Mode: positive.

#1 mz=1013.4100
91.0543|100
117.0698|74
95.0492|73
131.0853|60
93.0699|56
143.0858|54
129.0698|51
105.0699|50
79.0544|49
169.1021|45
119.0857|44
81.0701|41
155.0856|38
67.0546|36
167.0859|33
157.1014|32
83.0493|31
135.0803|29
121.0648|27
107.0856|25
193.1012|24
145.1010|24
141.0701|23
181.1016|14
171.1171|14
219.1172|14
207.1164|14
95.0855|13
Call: Small ions: 131.0853 C10H11+, 117.0698 C9H9+, 91.0543 C7H7+. Possible markers: 91.0543 (benzyl or tropylium). RT 3.8 min.

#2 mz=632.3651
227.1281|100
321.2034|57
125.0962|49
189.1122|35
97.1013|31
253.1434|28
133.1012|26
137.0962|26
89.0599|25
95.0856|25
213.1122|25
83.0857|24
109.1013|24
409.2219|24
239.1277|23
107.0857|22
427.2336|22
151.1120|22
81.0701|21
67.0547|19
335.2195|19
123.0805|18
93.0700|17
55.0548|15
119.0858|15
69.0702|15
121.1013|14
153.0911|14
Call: Small ions: 133.1012 C10H13+, 97.1013 C7H13+, 89.0599 C4H9O2+. Possible markers: 89.0599 (polyethylene glycol unit). RT 3.7 min.

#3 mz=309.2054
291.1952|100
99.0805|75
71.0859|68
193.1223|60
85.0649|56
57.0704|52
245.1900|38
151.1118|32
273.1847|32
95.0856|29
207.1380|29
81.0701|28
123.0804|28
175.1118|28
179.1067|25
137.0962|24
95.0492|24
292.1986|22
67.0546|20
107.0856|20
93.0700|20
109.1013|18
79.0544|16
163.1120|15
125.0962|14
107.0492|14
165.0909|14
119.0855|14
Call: Mass differences fit H2O to 291.1952, 2 H2O to 273.1847, CH2O2 + H2O to 245.1900. A weak lead: FA 18:4;O2, C18H28O4, [M+H]+. (p = 0.68). RT 3.8 min.

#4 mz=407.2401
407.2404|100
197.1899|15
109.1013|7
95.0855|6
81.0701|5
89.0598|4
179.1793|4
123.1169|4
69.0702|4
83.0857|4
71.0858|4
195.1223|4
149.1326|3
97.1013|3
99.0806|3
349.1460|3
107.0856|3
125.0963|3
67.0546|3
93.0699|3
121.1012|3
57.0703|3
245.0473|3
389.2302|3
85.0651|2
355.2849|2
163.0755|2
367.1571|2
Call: Mass differences fit H2O to 389.2302. Ion formula probably C21H36NaO6+. (p = 0.64). RT 3.7 min.

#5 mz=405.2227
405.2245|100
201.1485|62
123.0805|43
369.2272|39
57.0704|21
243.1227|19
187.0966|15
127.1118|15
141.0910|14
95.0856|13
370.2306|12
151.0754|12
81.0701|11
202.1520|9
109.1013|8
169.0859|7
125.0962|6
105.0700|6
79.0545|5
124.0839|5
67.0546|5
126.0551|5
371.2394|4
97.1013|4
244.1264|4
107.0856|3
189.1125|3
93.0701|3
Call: Ion formula probably C21H34NaO6+. Another ion of the same compound would help confirm this. (p = 0.68). RT 3.8 min.

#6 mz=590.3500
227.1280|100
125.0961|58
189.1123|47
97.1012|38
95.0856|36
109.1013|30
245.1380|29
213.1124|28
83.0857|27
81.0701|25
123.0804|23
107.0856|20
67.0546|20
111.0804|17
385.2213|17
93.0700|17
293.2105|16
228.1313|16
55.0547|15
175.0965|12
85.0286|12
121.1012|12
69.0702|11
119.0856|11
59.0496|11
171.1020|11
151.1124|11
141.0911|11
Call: Small ions: 109.1013 C8H13+, 97.1012 C7H13+, 95.0856 C7H11+. Tentative formulas, best first: C36H48NO6+ 0.08. RT 3.8 min.

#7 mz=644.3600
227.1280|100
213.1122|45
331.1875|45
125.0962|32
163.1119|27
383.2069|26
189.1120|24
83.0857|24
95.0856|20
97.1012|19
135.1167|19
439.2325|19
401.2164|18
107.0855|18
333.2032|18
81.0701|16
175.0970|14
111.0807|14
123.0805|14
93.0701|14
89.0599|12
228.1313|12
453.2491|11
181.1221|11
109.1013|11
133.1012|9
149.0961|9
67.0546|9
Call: Small ions: 97.1012 C7H13+, 95.0856 C7H11+, 83.0857 C6H11+. RT 3.8 min.

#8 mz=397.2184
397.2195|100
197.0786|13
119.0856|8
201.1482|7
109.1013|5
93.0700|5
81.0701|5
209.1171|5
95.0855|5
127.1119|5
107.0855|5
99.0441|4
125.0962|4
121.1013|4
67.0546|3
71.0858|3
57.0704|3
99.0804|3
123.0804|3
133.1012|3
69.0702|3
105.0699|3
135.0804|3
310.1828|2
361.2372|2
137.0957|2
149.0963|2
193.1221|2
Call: Ion formula probably C19H34NaO7+. RT 3.7 min.

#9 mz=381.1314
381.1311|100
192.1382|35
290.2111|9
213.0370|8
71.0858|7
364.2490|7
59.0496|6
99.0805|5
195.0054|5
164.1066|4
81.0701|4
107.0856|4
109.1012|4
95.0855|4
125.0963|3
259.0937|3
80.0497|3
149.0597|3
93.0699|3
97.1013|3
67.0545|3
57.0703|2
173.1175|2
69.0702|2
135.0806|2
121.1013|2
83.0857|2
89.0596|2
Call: Ion formula probably C20H22NaO6+. This scan alone may not settle the call. RT 3.8 min.

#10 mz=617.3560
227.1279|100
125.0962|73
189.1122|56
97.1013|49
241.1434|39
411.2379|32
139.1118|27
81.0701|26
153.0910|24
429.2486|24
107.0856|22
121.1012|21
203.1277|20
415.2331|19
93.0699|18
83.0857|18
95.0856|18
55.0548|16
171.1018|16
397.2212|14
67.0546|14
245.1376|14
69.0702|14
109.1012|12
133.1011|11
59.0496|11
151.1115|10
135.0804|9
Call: Ion formula probably C31H53O12+. RT 3.8 min.

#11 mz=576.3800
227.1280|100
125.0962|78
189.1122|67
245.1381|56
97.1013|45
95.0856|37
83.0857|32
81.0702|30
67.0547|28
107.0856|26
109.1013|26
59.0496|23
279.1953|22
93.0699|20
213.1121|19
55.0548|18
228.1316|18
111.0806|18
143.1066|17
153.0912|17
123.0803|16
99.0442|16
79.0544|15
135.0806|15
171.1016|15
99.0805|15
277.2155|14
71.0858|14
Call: Small ions: 97.1013 C7H13+, 95.0856 C7H11+, 83.0857 C6H11+. RT 3.8 min.

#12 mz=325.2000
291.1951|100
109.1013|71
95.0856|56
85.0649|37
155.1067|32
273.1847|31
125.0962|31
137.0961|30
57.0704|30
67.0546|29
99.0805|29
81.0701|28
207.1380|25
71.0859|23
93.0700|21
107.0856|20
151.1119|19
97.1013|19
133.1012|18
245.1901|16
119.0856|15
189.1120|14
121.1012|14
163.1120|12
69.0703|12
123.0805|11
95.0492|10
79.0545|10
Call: Ion formula probably C18H29O5+. (p = 0.85). RT 3.8 min.

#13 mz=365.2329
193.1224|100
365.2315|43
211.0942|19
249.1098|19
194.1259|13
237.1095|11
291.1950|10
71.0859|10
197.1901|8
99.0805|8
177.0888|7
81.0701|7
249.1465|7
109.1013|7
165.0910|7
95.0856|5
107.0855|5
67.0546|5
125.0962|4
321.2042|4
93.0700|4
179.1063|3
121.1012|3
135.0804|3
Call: Ion formula probably C21H33O5+. This scan alone may not settle the call. (p = 0.72). RT 3.8 min.

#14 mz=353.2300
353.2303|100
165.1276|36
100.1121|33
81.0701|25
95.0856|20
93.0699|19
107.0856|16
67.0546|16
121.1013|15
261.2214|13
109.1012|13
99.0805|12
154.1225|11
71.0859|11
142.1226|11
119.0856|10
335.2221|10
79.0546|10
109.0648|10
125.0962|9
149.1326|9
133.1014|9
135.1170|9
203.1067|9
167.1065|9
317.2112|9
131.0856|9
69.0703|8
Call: Ion formula probably C20H33O5+. (p = 0.74). RT 3.8 min.

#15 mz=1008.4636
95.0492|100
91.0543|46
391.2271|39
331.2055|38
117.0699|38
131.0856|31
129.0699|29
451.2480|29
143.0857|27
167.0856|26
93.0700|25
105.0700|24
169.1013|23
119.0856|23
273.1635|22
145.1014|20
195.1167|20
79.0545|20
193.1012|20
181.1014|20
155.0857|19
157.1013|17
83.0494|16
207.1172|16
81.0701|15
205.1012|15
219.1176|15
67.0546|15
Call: Small ions: 131.0856 C10H11+, 117.0699 C9H9+, 91.0543 C7H7+. Possible markers: 91.0543 (benzyl or tropylium). RT 3.8 min.

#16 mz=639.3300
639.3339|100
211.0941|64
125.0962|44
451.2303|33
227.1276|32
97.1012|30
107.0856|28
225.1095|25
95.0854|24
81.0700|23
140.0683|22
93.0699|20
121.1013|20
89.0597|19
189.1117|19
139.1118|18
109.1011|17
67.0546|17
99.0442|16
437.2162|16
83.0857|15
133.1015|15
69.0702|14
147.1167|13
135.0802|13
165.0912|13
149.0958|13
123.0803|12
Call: Ion formula probably C31H52NaO12+. RT 3.8 min.

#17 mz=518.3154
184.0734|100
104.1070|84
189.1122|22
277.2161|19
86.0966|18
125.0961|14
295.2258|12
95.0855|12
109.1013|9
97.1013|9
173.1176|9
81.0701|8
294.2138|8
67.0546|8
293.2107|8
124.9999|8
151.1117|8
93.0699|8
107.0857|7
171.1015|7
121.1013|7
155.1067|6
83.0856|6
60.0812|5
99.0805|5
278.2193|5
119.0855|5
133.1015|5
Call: Small ions: 104.1070 C5H14NO+, 95.0855 C7H11+, 86.0966 C5H12N+. Possible markers: 104.1070 (choline). RT 3.8 min.

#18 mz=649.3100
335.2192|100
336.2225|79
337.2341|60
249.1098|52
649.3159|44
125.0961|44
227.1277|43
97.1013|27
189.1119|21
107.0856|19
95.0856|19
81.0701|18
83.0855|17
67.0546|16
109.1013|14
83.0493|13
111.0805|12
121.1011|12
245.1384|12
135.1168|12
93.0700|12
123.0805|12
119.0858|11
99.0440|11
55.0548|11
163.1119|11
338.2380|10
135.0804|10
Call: Small ions: 107.0856 C8H11+, 97.1013 C7H13+, 95.0856 C7H11+. Tentative formulas, best first: C29H50N2O12P+ 0.08. RT 3.8 min.

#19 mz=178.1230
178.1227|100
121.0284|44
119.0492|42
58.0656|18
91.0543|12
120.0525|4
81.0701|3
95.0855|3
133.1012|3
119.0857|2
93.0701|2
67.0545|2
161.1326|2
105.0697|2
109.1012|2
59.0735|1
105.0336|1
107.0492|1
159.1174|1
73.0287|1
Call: Mass differences fit C3H9N to 119.0492. The ion is C11H16NO+. (p = 1.00). RT 3.8 min.
Structure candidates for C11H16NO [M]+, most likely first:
trimethyl(phenacyl)azanium, C[N+](C)(C)CC(=O)c1ccccc1: 38%
(2-formylphenyl)methyl-trimethylazanium, C[N+](C)(C)Cc1ccccc1C=O: 6%
(3-formylphenyl)methyl-trimethylazanium, C[N+](C)(C)Cc1cccc(C=O)c1: 5%
other: 51%

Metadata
Organism: Homo sapiens
Instrument: Q Exactive
Sample metadata: method: C18 reverse phase, positive ESI, Q Exactive; extract: ethanol-water (9:1); time: day 5; material: feces
Keywords: SEED, untargeted metabolomics, fecal
